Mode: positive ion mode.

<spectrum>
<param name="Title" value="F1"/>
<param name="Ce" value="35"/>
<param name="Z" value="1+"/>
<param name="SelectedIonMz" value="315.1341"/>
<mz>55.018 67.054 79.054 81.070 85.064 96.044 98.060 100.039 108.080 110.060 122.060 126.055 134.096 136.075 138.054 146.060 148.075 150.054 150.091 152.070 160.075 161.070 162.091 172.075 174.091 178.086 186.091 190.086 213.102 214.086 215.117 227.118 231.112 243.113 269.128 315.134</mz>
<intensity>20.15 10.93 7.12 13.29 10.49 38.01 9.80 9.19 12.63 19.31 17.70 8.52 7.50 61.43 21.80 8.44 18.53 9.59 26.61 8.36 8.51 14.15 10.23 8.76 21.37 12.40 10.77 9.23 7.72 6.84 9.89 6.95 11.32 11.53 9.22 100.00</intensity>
<annotation>"C3H3O+" "C5H7+" "C6H7+" "C6H9+" "C5H9O+" "C5H6NO+" "C5H8NO+" "C4H6NO2+" "C7H10N+" "C6H8NO+" "C7H8NO+ (loss of C10H11NO3)" "C6H8NO2+ (loss of C11H11NO2)" "C9H12N+ (loss of C8H7NO4)" "C8H10NO+ (loss of C9H9NO3)" "C7H8NO2+ (loss of C10H11NO2)" "C9H8NO+ (loss of C8H11NO3)" "C9H10NO+ (loss of C8H9NO3)" "C8H8NO2+ (loss of C9H11NO2)" "C9H12NO+ (loss of C8H7NO3)" "C8H10NO2+ (loss of C9H9NO2)" "C10H10NO+ (loss of C7H9NO3)" "C9H9N2O+ (loss of C8H10O3)" "C10H12NO+ (loss of C7H7NO3)" "C11H10NO+ (loss of C6H9NO3)" "C11H12NO+ (loss of C6H7NO3)" "C10H12NO2+ (loss of C7H7NO2)" "C12H12NO+ (loss of C5H7NO3)" "C11H12NO2+ (loss of C6H7NO2)" "C13H13N2O+ (loss of C4H6O3)" "C13H12NO2+ (loss of C4H7NO2)" "C13H15N2O+ (loss of C4H4O3)" "C14H15N2O+ (loss of C3H4O3)" "C13H15N2O2+ (loss of C4H4O2)" "C14H15N2O2+ (loss of C3H4O2)" "C16H17N2O2+ (loss of CH2O2)" "C17H19N2O4+ precursor"</annotation>
</spectrum>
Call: Best ion formula, uncertain: C17H19N2O4+. A better scan would help confirm this. Estimated probability 0.88. tR 505 s.

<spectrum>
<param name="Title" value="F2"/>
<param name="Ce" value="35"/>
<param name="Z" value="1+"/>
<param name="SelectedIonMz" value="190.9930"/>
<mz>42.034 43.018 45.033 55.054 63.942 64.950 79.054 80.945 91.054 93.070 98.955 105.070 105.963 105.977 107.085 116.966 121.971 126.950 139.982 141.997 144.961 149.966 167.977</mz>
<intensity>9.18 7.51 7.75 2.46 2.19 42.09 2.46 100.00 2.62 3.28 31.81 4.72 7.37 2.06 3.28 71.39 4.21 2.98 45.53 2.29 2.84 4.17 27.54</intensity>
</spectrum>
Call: Reads as inorganic or metal-containing ion. Estimated probability 0.80. tR 505 s.

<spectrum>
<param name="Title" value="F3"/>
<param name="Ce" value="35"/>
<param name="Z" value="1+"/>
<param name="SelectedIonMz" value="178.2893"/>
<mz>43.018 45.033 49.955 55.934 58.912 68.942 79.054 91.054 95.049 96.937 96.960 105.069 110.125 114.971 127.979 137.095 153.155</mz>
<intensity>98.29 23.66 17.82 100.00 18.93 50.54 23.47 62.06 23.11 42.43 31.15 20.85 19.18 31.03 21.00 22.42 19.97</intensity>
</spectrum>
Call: Formula: undetermined. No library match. tR 507 s.

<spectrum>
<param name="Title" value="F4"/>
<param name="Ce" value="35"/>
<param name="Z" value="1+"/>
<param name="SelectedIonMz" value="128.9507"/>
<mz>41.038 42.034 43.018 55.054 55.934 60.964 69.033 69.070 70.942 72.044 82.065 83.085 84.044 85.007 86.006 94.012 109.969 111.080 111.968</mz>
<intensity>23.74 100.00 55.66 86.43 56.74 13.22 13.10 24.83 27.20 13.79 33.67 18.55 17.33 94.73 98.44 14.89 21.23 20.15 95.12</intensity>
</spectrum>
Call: Best ion formula, uncertain: C2H3Cl2O2+. The call may need more than this one scan. Much of the strong signal is not assigned to this ion. tR 507 s.

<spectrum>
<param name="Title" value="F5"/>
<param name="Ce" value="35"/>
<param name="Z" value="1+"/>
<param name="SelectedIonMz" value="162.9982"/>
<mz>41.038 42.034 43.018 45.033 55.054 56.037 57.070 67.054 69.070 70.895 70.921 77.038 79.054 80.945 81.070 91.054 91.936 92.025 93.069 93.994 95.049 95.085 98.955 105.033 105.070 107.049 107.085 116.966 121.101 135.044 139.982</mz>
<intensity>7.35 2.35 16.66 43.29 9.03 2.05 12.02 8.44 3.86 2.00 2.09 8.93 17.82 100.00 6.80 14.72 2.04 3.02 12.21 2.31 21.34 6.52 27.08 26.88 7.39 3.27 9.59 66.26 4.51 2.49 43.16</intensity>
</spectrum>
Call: Reads as inorganic or metal-containing ion. Estimated probability 0.80. tR 507 s.

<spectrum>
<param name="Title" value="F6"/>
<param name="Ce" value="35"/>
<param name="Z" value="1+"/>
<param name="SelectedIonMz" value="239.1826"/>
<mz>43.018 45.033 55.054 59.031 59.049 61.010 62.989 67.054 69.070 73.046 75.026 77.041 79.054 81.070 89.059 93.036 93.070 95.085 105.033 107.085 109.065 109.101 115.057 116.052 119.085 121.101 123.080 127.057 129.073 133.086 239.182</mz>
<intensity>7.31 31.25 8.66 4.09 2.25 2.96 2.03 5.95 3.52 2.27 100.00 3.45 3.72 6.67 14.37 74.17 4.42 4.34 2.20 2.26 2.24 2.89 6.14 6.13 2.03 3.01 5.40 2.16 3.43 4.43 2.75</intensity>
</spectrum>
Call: Fragments with one fitting formula: 81.070 C6H9+, 67.054 C5H7+, 55.054 C4H7+. Formula: undetermined. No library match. tR 507 s.

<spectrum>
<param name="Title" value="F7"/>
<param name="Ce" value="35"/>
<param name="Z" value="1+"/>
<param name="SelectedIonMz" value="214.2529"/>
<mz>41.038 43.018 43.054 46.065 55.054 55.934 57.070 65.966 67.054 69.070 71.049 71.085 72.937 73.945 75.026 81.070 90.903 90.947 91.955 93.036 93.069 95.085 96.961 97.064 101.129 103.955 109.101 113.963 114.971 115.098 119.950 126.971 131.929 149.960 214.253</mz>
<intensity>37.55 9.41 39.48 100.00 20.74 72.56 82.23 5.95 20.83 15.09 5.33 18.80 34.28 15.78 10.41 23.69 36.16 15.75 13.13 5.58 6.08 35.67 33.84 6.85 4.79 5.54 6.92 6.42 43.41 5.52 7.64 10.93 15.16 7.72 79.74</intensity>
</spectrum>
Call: [M+H]+ of C14H31N; a weak lead is N,N-Dimethyldodecylamine, CCCCCCCCCCCCN(C)C or something close to it. tR 510 s.

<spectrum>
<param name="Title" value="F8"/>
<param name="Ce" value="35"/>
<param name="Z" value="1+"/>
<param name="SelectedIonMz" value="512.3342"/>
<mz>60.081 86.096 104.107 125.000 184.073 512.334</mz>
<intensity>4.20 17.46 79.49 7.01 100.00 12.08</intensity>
<annotation>"C3H10N+" "C5H12N+" "C5H14NO+" "C2H6O4P+" "C5H15NO4P+" "C24H51NO8P+ precursor"</annotation>
</spectrum>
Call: Tentatively the lipid LPC 16:0;O (C24H50NO8P, [M+H]+). Estimated probability 0.99. tR 518 s.

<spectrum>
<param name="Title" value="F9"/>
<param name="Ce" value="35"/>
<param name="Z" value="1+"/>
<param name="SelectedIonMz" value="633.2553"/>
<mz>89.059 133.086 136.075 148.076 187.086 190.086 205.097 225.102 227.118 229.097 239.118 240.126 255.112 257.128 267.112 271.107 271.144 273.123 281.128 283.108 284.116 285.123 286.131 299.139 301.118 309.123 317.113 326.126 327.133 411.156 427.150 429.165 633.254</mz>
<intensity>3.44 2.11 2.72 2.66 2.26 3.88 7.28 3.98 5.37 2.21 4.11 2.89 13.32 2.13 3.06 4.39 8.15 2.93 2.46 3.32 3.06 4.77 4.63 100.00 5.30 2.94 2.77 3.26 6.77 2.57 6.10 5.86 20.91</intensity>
<annotation>"" "" "" "" "" "" "C11H13N2O2+" "" "C14H15N2O+" "" "C15H15N2O+" "" "C15H15N2O2+" "" "" "C15H15N2O3+" "C16H19N2O2+" "" "" "" "" "C16H17N2O3+" "" "C17H19N2O3+" "C16H17N2O4+" "" "" "" "C18H19N2O4+" "" "C22H23N2O7+" "C22H25N2O7+" "C33H37N4O9+ precursor"</annotation>
</spectrum>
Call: Best ion formula, uncertain: C33H37N4O9+. Estimated probability 0.66. tR 520 s.

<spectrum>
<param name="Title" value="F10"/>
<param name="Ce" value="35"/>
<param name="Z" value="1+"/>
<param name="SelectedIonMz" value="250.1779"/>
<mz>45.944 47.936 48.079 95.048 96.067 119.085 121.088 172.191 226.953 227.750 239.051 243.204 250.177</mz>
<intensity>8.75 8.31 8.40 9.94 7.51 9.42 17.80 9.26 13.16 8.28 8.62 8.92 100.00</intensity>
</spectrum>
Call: Ion formula C13H25NNaO2+; adduct and structure open. Another ion of the same compound would help confirm this. tR 521 s.

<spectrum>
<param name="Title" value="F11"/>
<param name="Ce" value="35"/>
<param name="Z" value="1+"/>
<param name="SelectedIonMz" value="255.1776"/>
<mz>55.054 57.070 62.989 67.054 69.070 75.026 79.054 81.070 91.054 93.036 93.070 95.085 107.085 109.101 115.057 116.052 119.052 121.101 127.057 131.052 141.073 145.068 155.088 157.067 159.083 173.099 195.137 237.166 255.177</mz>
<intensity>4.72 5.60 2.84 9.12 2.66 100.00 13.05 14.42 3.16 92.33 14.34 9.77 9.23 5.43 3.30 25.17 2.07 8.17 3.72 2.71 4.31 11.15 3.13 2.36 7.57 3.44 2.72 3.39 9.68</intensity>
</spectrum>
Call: Candidate ion formulas, none certain: C15H27OS+, score 0.90. Assuming C15H27OS+: peaks explained: 159.083 C8H15OS+, 145.068 C7H13OS+, 141.073 C8H13S+, 121.101 C9H13+, 109.101 C8H13+, 107.085 C8H11+, 95.085 C7H11+, 93.070 C7H9+, 93.036 C3H9OS+, 81.070 C6H9+, 79.054 C6H7+, 75.026 C3H7S+, 67.054 C5H7+, 57.070 C4H9+, 55.054 C4H7+. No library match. tR 523 s.

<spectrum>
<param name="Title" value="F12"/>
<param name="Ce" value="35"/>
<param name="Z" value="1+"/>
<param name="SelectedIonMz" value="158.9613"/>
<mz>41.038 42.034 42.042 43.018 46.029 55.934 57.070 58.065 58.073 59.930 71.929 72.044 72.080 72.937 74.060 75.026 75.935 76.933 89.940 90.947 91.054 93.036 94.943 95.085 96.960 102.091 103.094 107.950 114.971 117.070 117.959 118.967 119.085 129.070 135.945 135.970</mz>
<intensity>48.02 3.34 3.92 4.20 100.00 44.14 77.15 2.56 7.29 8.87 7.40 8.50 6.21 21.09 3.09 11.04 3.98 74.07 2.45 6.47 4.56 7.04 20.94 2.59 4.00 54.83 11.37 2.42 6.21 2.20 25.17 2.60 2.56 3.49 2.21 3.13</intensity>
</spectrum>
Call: Reads as inorganic or metal-containing ion. A better scan would help confirm this. Estimated probability 0.78. tR 523 s.

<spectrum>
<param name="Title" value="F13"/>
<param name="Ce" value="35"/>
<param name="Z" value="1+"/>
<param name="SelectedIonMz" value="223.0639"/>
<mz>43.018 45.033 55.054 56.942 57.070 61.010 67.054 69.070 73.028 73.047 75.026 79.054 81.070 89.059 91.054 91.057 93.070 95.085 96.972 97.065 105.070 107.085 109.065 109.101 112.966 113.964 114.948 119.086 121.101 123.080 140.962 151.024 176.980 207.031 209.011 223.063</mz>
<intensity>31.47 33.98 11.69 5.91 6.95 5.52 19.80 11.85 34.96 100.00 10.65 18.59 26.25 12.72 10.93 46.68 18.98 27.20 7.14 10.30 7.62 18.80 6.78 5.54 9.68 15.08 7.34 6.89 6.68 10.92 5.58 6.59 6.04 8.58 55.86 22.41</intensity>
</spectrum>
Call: Fragments with one fitting formula: 119.086 C9H11+, 109.065 C7H9O+, 107.085 C8H11+, 105.070 C8H9+, 97.065 C6H9O+, 95.085 C7H11+, 93.070 C7H9+, 91.054 C7H7+, 89.059 C4H9O2+, 81.070 C6H9+, 79.054 C6H7+, 73.028 C3H5O2+, 69.070 C5H9+, 67.054 C5H7+, 57.070 C4H9+, 55.054 C4H7+, 45.033 C2H5O+, 43.018 C2H3O+. Formula: undetermined. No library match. tR 524 s.

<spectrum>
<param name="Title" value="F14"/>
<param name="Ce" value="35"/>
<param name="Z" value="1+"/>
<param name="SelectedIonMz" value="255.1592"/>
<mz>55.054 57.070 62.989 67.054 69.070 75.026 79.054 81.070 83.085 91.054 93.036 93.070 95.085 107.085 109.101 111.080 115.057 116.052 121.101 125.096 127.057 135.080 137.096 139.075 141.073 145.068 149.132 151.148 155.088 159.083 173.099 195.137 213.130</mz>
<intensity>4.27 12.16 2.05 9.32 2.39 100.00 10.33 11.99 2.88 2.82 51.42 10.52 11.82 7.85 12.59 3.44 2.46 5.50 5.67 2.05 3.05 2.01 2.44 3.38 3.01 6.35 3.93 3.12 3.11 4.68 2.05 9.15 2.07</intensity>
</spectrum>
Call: Best ion formula, uncertain: C14H23O4+. A better scan would help confirm this. Much of the strong signal is not assigned to this ion. The spectrum may be mixed. tR 525 s.

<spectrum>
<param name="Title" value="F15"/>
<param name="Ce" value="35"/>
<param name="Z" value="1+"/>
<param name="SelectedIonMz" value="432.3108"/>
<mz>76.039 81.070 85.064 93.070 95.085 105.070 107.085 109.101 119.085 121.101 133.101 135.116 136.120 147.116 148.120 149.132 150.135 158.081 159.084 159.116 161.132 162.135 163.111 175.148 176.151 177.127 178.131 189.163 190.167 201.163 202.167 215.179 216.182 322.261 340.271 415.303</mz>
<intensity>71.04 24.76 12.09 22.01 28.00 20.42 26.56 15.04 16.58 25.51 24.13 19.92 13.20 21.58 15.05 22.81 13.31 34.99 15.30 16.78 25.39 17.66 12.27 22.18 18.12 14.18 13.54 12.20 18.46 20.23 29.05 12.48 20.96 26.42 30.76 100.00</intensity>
<annotation>"C2H6NO2+" "C6H9+" "C5H9O+" "C7H9+" "C7H11+" "C8H9+" "C8H11+" "C8H13+" "C9H11+" "C9H13+" "C10H13+" "C10H15+" "" "C11H15+" "" "C11H17+" "" "C7H12NO3+" "" "C12H15+" "C12H17+" "" "C11H15O+" "C13H19+" "" "C12H17O+" "" "C14H21+" "" "C15H21+" "" "C16H23+" "" "" "" ""</annotation>
</spectrum>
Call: Best ion formula, uncertain: C26H42NO4+. Class: Steroids and steroid derivatives. Estimated probability 0.90. tR 531 s.

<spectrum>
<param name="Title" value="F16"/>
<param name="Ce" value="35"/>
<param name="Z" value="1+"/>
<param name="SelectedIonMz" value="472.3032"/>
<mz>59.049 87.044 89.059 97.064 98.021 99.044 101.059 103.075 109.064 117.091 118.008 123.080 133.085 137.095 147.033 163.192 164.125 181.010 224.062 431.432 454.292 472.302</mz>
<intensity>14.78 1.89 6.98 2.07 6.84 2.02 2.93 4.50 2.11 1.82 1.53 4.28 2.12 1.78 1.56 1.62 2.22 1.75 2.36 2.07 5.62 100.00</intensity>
<annotation>"C3H7O+" "C4H7O2+" "" "C6H9O+" "C2H5NNaO2+" "C5H7O2+" "C5H9O2+" "C5H11O2+" "C7H9O+" "C6H13O2+" "" "C8H11O+" "" "C9H13O+" "" "" "" "C6H6NaO5+" "" "" "C26H41NNaO4+ (loss of H2O)" "C26H43NNaO5+ precursor"</annotation>
</spectrum>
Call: [M+Na]+ of C26H43NO5; a weak lead is Glycoursodeoxycholic acid, CC(CCC(=O)NCC(=O)O)C1CCC2C3C(O)CC4CC(O)CCC4(C)C3CCC12C or something close to it. Estimated probability 0.59. tR 531 s.

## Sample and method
Organism: Homo sapiens
Acquired on: Thermo Orbitrap Fusion Lumos Tribrid
Sample metadata: clinical group: leukemia, long-term responder to CD19 CAR T therapy; method: reversed-phase positive; treatment: CD19 CAR T cell therapy; material: bone marrow serum; time: day 28 after CAR T infusion; outcome: Long-term responders
Dataset: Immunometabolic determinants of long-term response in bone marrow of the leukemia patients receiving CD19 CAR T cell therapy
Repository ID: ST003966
